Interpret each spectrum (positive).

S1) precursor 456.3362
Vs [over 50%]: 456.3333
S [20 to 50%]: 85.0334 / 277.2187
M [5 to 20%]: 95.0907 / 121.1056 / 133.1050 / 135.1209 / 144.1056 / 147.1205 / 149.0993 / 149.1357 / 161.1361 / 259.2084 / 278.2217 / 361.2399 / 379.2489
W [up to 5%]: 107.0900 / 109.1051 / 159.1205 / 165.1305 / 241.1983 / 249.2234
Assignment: Ion formula probably C25H46NO6+. Elutes at 339 s.

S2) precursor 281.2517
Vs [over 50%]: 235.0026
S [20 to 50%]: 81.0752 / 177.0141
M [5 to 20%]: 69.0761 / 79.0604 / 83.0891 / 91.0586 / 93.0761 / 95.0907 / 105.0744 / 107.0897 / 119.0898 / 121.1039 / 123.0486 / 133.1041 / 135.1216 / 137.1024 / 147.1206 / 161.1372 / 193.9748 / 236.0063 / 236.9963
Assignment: Ion formula probably C18H33O2+. This scan alone may not settle the call. Some main peaks are unassigned, so the spectrum may be mixed. Elutes at 340 s.

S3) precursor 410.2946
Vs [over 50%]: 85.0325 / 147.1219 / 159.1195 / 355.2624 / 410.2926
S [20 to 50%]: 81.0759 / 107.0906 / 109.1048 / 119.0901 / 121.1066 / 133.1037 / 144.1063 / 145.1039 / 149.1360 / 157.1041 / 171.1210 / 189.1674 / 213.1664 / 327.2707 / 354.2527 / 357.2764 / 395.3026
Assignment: Ion formula probably C23H40NO5+. This scan alone may not settle the call. Some main peaks are unassigned, so the spectrum may be mixed. Elutes at 342 s.

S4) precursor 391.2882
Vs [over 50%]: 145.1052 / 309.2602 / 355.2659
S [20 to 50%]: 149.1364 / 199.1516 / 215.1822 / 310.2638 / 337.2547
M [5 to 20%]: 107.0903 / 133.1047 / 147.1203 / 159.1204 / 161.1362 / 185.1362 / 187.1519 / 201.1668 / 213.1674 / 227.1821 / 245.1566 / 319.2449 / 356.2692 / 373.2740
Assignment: Ion formula C24H39O4+; adduct and structure open. This scan alone may not settle the call. Elutes at 351 s.

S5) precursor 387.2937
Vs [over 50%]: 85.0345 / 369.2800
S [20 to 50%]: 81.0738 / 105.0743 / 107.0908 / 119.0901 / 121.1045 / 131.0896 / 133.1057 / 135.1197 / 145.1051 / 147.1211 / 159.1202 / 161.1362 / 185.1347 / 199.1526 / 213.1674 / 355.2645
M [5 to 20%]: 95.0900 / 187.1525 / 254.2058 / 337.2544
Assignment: Ion formula probably C25H39O3+. This scan alone may not settle the call. Some main peaks are unassigned, so the spectrum may be mixed. Elutes at 346 s.

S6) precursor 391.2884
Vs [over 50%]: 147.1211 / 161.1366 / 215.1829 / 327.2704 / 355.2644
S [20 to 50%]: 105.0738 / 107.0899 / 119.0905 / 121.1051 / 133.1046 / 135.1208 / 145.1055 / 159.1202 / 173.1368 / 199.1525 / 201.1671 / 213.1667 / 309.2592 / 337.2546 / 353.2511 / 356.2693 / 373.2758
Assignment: Ion formula C24H39O4+; adduct and structure open. This scan alone may not settle the call. Some main peaks are unassigned, so the spectrum may be mixed. Elutes at 341 s.

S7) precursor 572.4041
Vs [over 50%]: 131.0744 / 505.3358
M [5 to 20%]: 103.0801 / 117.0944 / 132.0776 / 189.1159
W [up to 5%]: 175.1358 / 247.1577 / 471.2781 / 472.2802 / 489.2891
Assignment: Ion formula C27H58NO11+; adduct and structure open. This scan alone may not settle the call. Elutes at 331 s.

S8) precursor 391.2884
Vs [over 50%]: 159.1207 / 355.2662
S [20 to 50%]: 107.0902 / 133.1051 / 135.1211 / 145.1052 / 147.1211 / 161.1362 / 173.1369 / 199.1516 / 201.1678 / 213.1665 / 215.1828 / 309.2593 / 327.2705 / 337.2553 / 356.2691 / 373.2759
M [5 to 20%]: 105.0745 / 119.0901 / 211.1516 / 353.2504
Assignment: Ion formula C24H39O4+; adduct and structure open. This scan alone may not settle the call. Some main peaks are unassigned, so the spectrum may be mixed. Elutes at 343 s.

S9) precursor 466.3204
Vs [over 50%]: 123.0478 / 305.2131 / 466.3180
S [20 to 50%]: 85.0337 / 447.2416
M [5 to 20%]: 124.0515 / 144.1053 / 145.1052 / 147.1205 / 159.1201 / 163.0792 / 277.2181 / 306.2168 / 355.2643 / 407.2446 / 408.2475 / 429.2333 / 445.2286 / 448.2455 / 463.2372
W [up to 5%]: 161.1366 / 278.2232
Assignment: Ion formula C26H44NO6+; adduct and structure open. Elutes at 318 s.

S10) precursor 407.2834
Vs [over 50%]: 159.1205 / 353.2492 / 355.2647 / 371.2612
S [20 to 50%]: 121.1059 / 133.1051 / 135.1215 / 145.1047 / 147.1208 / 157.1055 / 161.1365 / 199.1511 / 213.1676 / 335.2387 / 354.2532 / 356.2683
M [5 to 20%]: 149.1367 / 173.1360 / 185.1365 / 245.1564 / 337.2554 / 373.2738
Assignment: Ion formula C24H39O5+; adduct and structure open. This scan alone may not settle the call. Some main peaks are unassigned, so the spectrum may be mixed. Elutes at 319 s.

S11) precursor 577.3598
Vs [over 50%]: 577.3571 [C27H54NaO11+ precursor]
S [20 to 50%]: 505.3360 [C24H50NaO9+]
M [5 to 20%]: 506.3390
W [up to 5%]: 507.3423
Assignment: Ion C27H54NaO11+, likely [M+Na]+ of C27H54O11; structure open. Class: Organooxygen compounds. Another ion of the same compound would help confirm this. Elutes at 330 s.

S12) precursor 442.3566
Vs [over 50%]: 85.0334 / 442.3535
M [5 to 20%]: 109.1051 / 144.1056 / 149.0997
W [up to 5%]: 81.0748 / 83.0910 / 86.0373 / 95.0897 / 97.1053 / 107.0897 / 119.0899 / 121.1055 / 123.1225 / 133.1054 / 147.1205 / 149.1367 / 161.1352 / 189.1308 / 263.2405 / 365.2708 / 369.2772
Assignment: Ion formula probably C25H48NO5+. Elutes at 346 s.

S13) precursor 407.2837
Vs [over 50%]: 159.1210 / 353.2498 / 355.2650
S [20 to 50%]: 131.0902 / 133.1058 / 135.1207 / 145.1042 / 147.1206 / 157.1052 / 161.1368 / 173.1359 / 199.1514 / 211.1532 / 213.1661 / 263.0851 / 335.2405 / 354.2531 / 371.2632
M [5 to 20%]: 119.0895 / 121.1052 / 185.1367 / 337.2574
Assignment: Ion formula C24H39O5+; adduct and structure open. This scan alone may not settle the call. Some main peaks are unassigned, so the spectrum may be mixed. Elutes at 322 s.

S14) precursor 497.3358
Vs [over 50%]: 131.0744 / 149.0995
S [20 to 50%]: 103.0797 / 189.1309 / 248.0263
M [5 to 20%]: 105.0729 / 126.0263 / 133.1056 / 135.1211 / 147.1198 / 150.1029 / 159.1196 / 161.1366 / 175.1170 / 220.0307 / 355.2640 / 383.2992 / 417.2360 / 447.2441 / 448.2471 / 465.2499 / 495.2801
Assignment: Ion formula probably C24H49O10+. Another ion of the same compound would help confirm this. Some main peaks are unassigned, so the spectrum may be mixed. Elutes at 315 s.

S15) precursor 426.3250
Vs [over 50%]: 355.2658 [C24H35O2+]
S [20 to 50%]: 356.2693
M [5 to 20%]: 145.1058 / 147.1206 / 159.1209 / 199.1506 [C15H19+] / 213.1680 / 245.1574 / 373.2755 [C24H37O3+] / 411.2220
W [up to 5%]: 133.1057 / 161.1359 / 227.1822 [C17H23+] / 247.1723 / 254.2064 / 259.1724 / 261.1880 / 337.2542 [C24H33O+] / 357.2753 / 374.2803
Assignment: [M+NH4]+ of C24H40O5; probably cholic acid, CC(CCC(=O)O)C1CCC2C3C(O)CC4CC(O)CCC4(C)C3CC(O)C12C or a near isomer. Class: Steroids and steroid derivatives. This scan alone may not settle the call. Elutes at 330 s.
Chance of each structure for C24H40O5 [M+NH4]+: cholic acid, CC(CCC(=O)O)C1CCC2C3C(O)CC4CC(O)CCC4(C)C3CC(O)C12C, p=10% | 1,3,12-Trihydroxycholan-24-oic acid, CC(CCC(=O)O)C1CCC2C3CCC4CC(O)CC(O)C4(C)C3CC(O)C12C, p=5% | CC(CCC(=O)O)C1CC(O)C2C3CCC4CC(O)CCC4(C)C3C(O)CC12C, p=3% | none of these, p=82%

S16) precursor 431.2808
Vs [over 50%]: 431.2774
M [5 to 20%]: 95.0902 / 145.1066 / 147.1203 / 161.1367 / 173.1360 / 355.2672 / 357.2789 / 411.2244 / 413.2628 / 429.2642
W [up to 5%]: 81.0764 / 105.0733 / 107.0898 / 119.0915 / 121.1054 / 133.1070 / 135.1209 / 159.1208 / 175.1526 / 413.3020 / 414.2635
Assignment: Ion formula C24H40NaO5+; adduct and structure open. Elutes at 337 s.

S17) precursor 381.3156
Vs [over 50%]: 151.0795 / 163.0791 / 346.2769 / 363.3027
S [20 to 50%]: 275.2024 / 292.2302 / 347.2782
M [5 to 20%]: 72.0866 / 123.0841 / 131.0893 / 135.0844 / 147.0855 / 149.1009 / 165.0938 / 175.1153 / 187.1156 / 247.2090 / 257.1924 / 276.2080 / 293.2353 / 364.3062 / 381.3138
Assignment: Ion formula probably C22H41N2O3+. This scan alone may not settle the call. Elutes at 321 s.

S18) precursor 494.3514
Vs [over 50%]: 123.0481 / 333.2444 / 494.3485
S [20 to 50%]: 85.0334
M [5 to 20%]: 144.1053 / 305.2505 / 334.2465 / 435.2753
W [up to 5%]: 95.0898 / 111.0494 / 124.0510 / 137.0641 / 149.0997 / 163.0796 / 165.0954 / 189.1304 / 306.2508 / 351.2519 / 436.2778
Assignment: Ion formula probably C28H48NO6+. This scan alone may not settle the call. Elutes at 344 s.

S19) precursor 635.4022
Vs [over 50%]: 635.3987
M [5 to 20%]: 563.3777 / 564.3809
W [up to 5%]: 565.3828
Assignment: Ion formula C30H60NaO12+; adduct and structure open. Another ion of the same compound would help confirm this. Elutes at 351 s.

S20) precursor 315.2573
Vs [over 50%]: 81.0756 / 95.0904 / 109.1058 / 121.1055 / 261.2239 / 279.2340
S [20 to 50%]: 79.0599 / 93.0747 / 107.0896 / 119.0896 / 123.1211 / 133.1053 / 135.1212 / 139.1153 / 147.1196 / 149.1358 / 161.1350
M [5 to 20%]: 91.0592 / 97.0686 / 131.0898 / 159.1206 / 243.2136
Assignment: Ion formula probably C18H35O4+. Another ion of the same compound would help confirm this. Some main peaks are unassigned, so the spectrum may be mixed. Elutes at 347 s.

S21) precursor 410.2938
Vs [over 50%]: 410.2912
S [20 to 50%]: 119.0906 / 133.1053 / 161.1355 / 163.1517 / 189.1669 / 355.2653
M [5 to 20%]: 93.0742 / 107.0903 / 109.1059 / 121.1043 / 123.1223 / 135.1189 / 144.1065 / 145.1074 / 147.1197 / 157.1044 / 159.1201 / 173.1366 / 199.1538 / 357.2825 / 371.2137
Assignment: Ion formula probably C23H40NO5+. This scan alone may not settle the call. Some main peaks are unassigned, so the spectrum may be mixed. Elutes at 347 s.

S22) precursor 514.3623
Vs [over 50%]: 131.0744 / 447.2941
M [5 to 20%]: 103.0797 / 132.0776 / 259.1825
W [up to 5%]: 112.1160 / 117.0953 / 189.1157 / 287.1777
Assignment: Ion formula probably C24H52NO10+. This scan alone may not settle the call. Elutes at 313 s.

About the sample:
Sample origin: Mus musculus
Acquired on: impact
Method: LC-MS C18 positive ESI, maXis Impact
Extract: 50% methanol
Material: feces
Health: Chagas disease (infected)
Infection phase: post
Treatment: Trypanosoma cruzi infection (CL+Luc)
Latitude and longitude as deposited: 32.84 N, 117.26 W
Time: day 21 post-infection
